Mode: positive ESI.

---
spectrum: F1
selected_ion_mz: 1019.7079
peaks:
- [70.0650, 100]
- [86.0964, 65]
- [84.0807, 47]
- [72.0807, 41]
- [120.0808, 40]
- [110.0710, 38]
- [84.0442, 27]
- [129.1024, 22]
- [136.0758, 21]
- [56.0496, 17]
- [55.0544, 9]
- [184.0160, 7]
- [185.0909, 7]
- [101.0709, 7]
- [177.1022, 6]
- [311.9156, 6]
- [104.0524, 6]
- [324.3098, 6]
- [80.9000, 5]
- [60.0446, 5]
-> Ion formula probably C58H103N2O8S2+. This ion alone may not settle the call. RT = 342 s.
Peak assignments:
  55.0544 C4H7+
  56.0496 C3H6N+
  60.0446 C2H6NO+
  70.0650 C4H8N+
  72.0807 C4H10N+
  84.0442 C4H6NO+
  84.0807 C5H10N+
  86.0964 C5H12N+
  101.0709 C4H9N2O+
  104.0524 C4H10NS+
  177.1022 C10H13N2O+
  185.0909 C8H13N2O3+

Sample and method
Species: Mus musculus
MS platform: Q Exactive
Sample metadata: extract: 70% methanol; material: liver
Data set: BAAT knockout mouse metabolome
Repository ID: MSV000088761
